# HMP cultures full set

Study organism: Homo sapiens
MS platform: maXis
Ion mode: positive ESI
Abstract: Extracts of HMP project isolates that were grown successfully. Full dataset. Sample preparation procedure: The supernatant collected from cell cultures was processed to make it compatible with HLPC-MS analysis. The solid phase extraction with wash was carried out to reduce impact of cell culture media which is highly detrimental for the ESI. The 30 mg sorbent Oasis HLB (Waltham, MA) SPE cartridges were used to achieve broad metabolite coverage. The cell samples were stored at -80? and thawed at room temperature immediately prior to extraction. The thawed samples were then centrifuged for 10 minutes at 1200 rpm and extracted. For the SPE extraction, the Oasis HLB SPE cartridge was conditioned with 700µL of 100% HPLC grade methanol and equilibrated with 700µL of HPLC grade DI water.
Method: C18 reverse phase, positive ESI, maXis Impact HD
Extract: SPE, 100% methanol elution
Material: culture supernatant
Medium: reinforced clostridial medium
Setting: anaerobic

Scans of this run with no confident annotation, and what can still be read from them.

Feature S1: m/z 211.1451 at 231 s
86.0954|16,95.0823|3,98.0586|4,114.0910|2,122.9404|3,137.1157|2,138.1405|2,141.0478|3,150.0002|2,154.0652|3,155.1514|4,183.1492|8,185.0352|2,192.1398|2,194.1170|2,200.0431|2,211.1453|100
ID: Ion formula probably C11H19N2O2+.

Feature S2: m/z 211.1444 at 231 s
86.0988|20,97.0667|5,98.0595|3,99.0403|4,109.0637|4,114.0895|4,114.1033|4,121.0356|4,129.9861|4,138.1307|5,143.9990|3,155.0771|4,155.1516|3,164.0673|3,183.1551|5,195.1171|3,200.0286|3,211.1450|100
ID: Ion formula probably C11H19N2O2+.

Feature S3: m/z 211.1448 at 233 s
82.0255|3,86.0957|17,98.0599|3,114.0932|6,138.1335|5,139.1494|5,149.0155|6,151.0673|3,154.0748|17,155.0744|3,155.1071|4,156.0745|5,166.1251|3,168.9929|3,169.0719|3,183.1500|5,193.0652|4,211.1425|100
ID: Tentatively Cyclo(proline-leucine), CC(C)CC1NC(=O)C2CCCN2C1=O or a related isomer (C11H18N2O2, [M+H]+).

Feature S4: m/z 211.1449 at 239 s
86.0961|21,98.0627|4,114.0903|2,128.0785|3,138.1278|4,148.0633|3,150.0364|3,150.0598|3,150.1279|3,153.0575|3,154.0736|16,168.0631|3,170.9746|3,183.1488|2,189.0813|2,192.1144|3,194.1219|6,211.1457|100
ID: Losses from the precursor: CO to 183.1488. Candidate ion formulas, none certain: C11H19N2O2+ 0.68. The first would be C11H18N2O2 as [M+H]+. If C11H19N2O2+: fragment formulas: 183.1488 C10H19N2O+, 150.1279 C10H16N+, 138.1278 C9H16N+, 114.0903 C6H12NO+, 86.0961 C5H12N+.

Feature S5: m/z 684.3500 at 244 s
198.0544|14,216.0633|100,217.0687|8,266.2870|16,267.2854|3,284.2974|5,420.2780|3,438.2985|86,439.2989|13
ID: Candidate ion formulas, none certain: C36H50N3O10+ 0.16.

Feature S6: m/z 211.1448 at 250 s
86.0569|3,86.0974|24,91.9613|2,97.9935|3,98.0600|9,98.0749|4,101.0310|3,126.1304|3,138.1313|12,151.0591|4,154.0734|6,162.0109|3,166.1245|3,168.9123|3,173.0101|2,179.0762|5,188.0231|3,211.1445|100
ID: Ion formula probably C11H19N2O2+.

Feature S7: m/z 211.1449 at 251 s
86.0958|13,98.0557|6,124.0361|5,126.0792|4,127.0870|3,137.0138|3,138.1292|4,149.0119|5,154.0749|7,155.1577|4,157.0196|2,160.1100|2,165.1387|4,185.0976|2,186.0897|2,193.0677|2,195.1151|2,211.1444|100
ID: Tentatively Cyclo(proline-leucine), CC(C)CC1NC(=O)C2CCCN2C1=O or a related isomer (C11H18N2O2, [M+H]+).

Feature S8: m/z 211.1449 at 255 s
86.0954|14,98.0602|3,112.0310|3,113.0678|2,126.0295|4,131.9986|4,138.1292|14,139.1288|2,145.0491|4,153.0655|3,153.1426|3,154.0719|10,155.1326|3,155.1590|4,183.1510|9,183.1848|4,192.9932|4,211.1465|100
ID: Fragments with one fitting formula: 153.0655 C7H9N2O2+, 98.0602 C5H8NO+.

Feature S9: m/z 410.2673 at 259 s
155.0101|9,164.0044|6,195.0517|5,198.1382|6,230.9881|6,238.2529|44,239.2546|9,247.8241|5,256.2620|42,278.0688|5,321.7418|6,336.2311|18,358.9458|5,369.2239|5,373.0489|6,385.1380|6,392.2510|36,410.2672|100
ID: Probably LPE O-14:1, C19H40NO6P, as [M+H]+.

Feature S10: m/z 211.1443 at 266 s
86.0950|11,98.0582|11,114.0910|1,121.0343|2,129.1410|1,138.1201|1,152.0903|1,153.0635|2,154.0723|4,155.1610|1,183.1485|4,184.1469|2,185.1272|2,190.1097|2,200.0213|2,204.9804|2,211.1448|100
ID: Composition C11H19N2O2+; not identified further.

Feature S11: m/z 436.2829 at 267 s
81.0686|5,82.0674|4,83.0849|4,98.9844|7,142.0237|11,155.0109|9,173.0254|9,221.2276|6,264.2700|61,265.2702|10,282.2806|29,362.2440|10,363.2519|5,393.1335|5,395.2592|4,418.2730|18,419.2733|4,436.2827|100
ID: Composition C21H43NO6P+; not identified further.

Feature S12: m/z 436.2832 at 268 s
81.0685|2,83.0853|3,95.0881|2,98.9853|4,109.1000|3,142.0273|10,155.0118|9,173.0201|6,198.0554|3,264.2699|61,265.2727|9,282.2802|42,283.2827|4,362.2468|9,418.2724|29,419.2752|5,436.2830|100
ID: Composition C21H43NO6P+; not identified further. A better scan would help confirm this.

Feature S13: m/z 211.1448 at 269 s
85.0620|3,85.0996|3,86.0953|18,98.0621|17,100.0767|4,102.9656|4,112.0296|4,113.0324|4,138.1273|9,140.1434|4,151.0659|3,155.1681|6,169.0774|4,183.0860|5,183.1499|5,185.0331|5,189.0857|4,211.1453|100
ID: Ion formula probably C11H19N2O2+.

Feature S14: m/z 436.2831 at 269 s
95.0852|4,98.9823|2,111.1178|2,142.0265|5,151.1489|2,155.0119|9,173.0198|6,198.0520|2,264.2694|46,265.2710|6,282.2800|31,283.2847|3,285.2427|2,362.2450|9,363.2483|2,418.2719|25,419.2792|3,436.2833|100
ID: Composition C21H43NO6P+; not identified further.
Annotated peaks: 95.0852 C7H11+ | 142.0265 C2H9NO4P+ | 151.1489 C11H19+ | 198.0520 C5H13NO5P+ | 282.2800 C18H36NO+ | 285.2427 C17H33O3+ | 362.2450 C18H37NO4P+ (loss of C3H6O2) | 418.2719 C21H41NO5P+ (loss of H2O) | 436.2833 C21H43NO6P+ precursor

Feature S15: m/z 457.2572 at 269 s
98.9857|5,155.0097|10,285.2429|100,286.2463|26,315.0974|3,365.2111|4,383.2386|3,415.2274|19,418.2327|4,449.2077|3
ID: A weak lead: LPG 14:0, C20H41O9P, [M+H]+. A better scan would help confirm this.
Annotated peaks: 155.0097 C3H8O5P+ | 285.2429 C17H33O3+
